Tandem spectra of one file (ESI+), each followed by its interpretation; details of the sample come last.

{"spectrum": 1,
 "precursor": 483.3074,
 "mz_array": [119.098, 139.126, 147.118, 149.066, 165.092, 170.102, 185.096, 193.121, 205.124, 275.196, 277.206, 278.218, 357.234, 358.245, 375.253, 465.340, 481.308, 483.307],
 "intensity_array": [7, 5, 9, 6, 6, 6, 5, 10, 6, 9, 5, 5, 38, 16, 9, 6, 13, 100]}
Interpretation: Fragments with one fitting formula: 147.118 C11H15+. No formula scored well. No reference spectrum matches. It comes off at 447 s.

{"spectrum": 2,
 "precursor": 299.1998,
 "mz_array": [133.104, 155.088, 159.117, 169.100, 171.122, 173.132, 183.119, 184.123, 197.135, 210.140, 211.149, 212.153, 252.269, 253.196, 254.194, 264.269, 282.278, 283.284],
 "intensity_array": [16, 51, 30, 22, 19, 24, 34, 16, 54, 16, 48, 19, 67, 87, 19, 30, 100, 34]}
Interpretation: Ion formula C20H27O2+; adduct and structure open. Some main peaks are unassigned, so the spectrum may be mixed. It comes off at 343 s.

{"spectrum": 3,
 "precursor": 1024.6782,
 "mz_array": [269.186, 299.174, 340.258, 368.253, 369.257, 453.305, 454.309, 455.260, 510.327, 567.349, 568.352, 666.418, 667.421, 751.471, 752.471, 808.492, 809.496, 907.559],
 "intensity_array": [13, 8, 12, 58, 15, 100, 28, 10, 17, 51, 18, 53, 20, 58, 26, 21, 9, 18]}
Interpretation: [M+H]+ of C49H89N11O12; probably Hypocrin NPDG D, CCCCCCCC(=O)NC(C)(C)C(=O)NCC(=O)NC(C(=O)NC(C)(C)C(=O)NCC(=O)NCC(=O)NC(C(=O)NC(C)(C)C(=O)NCC(=O)NC(C(=O)NC(CO)CC(C)C)C(C)C)C(C)C)C(C)C or a near isomer. (p = 0.75). It comes off at 363 s.
Peak formulas, by exact mass: 907.559: C44H75N8O12+
Candidates for C49H89N11O12 [M+H]+, with the chance of each: 75% Hypocrin NPDG D, CCCCCCCC(=O)NC(C)(C)C(=O)NCC(=O)NC(C(=O)NC(C)(C)C(=O)NCC(=O)NCC(=O)NC(C(=O)NC(C)(C)C(=O)NCC(=O)NC(C(=O)NC(CO)CC(C)C)C(C)C)C(C)C)C(C)C; 25% none of these

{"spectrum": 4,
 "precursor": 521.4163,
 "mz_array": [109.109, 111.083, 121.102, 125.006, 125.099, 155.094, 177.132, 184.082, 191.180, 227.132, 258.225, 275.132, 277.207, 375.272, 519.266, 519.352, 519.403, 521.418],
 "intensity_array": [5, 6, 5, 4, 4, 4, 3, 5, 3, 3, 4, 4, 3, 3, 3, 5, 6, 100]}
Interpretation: Ion formula C30H58NaO5+; adduct and structure open. Another ion of the same compound would help confirm this. It comes off at 498 s.

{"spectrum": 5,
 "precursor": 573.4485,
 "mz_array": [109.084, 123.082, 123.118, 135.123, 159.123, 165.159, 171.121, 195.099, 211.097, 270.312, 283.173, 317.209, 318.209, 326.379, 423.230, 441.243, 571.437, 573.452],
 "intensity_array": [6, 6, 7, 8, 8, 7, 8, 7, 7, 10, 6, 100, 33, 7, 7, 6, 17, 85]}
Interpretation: Best ion formula, uncertain: C34H62NaO5+. This scan alone may not settle the call. (p = 0.74). It comes off at 565 s.
Peak formulas, by exact mass: 123.118: C9H15+; 195.099: C9H16NaO3+; 211.097: C11H15O4+; 317.209: C18H30NaO3+; 573.452: C34H62NaO5+ (precursor)

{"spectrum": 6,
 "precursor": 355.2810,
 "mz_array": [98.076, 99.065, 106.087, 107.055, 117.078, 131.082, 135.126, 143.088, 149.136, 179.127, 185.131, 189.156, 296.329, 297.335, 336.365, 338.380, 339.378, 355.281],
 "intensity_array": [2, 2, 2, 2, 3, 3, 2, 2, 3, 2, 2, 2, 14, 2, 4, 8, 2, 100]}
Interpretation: Fragments with one fitting formula: 131.082 C5H11N2O2+, 106.087 C4H12NO2+. No formula scored well. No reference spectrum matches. It comes off at 425 s.

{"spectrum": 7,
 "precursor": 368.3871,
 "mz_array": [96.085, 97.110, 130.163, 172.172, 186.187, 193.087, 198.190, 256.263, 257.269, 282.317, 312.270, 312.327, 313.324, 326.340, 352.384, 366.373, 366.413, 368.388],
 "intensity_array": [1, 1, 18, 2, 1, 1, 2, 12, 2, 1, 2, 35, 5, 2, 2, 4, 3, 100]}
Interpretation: Best ion formula, uncertain: C24H50NO+. This scan alone may not settle the call. (p = 0.86). It comes off at 554 s.
Peak formulas, by exact mass: 172.172: C10H22NO+; 256.263: C16H34NO+; 312.327: C20H42NO+; 368.388: C24H50NO+ (precursor)

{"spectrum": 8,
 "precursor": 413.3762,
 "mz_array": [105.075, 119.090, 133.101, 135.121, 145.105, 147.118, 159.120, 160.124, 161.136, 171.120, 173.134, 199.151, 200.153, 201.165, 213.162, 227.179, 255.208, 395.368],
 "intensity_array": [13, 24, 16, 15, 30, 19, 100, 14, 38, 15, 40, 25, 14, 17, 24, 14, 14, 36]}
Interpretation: Ion formula C29H49O+; adduct and structure open. This scan alone may not settle the call. Some main peaks are unassigned, so the spectrum may be mixed. It comes off at 508 s.

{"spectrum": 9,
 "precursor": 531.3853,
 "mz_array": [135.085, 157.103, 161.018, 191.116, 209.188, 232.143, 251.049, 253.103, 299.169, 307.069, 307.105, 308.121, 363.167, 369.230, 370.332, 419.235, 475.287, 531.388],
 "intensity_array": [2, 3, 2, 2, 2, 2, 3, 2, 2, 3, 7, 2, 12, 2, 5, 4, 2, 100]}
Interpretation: Best ion formula, uncertain: C27H56NaO8+. Another ion of the same compound would help confirm this. It comes off at 422 s.

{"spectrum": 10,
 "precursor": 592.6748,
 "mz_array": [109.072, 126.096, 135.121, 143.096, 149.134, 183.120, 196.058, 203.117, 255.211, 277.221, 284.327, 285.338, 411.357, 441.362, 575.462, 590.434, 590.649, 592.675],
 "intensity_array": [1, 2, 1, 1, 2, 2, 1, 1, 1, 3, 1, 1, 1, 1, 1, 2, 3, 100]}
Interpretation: Best ion formula, uncertain: C41H86N+. This scan alone may not settle the call. It comes off at 450 s.

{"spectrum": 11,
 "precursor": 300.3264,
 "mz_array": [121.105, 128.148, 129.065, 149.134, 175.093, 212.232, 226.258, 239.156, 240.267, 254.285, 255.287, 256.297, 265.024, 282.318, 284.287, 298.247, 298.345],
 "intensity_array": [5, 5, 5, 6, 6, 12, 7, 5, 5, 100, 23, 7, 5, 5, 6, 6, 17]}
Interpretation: Ion formula C19H42NO+; adduct and structure open. This scan alone may not settle the call. (p = 0.92). It comes off at 566 s.
Peak formulas, by exact mass: 254.285: C17H36N+; 282.318: C19H40N+

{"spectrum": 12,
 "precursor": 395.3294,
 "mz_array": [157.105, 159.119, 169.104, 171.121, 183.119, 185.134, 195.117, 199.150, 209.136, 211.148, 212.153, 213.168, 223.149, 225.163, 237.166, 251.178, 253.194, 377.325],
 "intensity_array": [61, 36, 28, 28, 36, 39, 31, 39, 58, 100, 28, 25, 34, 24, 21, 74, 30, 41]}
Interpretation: Best ion formula, uncertain: C28H43O+. Another ion of the same compound would help confirm this. It comes off at 489 s.

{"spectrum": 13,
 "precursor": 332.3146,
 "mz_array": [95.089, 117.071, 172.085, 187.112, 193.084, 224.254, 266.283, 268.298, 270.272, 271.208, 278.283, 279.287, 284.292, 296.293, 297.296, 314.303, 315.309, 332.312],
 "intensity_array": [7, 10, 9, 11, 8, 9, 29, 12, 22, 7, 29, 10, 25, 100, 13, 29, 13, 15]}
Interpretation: Ion formula C19H42NO3+; adduct and structure open. It comes off at 349 s.

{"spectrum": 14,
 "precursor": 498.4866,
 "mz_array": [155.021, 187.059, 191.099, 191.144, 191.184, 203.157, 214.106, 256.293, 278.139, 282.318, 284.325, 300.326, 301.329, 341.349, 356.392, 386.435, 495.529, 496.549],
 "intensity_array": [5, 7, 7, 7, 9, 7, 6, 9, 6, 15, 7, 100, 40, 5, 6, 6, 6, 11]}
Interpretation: Best ion formula, uncertain: C31H64NO3+. (p = 0.67). It comes off at 556 s.
Peak formulas, by exact mass: 191.144: C13H19O+; 282.318: C19H40N+; 300.326: C19H42NO+; 356.392: C23H50NO+

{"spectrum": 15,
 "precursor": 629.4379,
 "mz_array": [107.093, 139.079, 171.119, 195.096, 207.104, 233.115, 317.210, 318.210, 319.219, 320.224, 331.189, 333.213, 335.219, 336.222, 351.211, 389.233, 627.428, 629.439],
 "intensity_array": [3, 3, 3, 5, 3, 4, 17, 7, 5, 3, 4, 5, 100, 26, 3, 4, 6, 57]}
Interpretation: Best ion formula, uncertain: C36H62NaO7+. The call may need more than this one scan. It comes off at 465 s.

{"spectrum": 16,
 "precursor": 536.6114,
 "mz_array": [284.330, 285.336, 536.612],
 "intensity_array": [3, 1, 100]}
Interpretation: Ion formula C37H78N+; adduct and structure open. This scan alone may not settle the call. It comes off at 495 s.

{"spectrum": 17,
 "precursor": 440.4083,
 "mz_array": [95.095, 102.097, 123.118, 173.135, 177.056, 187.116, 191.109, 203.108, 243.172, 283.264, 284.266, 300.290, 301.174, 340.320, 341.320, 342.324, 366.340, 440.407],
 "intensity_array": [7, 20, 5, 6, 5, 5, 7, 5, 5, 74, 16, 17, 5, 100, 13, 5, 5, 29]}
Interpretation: Best ion formula, uncertain: C27H54NO3+. This scan alone may not settle the call. It comes off at 405 s.

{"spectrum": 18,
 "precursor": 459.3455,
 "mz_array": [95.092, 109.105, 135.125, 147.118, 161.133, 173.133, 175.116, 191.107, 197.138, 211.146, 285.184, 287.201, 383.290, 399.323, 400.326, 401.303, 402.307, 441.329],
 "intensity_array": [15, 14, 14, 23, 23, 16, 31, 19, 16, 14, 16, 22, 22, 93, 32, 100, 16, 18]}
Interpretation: Best ion formula, uncertain: C29H47O4+. This scan alone may not settle the call. It comes off at 336 s.

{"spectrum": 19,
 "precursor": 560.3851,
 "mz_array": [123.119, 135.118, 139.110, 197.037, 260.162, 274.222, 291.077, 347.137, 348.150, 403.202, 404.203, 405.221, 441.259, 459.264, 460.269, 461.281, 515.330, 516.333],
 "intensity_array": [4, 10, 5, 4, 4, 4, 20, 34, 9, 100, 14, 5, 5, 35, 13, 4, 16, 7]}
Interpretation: Mass differences fit C2H7N to 515.330. Fragments with one fitting formula: 135.118 C10H15+. No formula scored well. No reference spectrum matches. It comes off at 496 s.

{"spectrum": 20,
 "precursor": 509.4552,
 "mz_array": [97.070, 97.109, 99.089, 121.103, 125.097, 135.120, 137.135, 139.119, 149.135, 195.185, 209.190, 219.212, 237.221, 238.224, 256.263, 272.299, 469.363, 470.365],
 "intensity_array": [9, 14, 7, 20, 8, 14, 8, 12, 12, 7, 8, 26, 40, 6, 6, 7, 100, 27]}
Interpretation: Best ion formula, uncertain: C32H61O4+. Some main peaks are unassigned, so the spectrum may be mixed. It comes off at 522 s.

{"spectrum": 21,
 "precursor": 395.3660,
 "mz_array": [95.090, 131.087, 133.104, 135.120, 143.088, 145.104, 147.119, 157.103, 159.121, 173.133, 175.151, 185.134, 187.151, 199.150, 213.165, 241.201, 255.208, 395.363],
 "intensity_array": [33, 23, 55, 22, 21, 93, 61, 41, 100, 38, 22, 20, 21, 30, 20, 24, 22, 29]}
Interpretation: Fragments with one fitting formula: 173.133 C13H17+, 131.087 C10H11+. No formula scored well. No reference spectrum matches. It comes off at 452 s.

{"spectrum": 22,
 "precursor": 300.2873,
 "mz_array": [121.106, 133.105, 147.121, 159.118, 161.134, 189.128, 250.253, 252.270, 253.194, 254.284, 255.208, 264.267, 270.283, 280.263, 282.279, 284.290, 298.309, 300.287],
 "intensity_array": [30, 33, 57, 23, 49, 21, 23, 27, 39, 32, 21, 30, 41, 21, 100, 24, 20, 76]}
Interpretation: Mass differences fit H2O to 282.279, 2 H2O to 264.267, CH2O2 to 254.284. No formula scored well. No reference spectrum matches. It comes off at 331 s.

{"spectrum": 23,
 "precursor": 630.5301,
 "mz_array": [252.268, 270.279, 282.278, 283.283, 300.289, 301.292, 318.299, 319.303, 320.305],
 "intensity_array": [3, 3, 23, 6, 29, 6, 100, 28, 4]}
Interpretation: Best ion formula, uncertain: C36H72NO7+. It comes off at 331 s.

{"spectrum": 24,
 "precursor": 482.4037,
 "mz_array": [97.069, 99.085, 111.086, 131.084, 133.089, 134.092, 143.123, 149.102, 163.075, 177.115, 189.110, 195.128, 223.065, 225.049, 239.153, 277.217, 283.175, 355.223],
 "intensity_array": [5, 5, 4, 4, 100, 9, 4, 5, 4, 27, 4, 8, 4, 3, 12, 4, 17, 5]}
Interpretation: Best ion formula, uncertain: C25H56NO7+. This scan alone may not settle the call. (p = 0.90). It comes off at 422 s.
Peak formulas, by exact mass: 163.075: C10H11O2+; 283.175: C12H27O7+

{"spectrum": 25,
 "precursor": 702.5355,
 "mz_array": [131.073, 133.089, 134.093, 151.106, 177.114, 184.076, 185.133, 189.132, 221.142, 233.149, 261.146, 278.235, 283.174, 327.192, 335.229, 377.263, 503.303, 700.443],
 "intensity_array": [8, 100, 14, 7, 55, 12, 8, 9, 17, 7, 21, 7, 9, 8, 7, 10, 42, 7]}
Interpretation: Best ion formula, uncertain: C35H76NO12+. It comes off at 416 s.

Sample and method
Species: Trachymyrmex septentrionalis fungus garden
MS platform: maXis
Study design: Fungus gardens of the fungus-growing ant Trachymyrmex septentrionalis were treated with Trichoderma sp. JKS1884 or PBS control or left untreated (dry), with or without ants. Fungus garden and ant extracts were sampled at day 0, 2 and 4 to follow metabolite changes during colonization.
Material: fungus garden
Treatment: untreated (dry)
Extract: dichloromethane:methanol 2:1
Time: day 0
Dataset: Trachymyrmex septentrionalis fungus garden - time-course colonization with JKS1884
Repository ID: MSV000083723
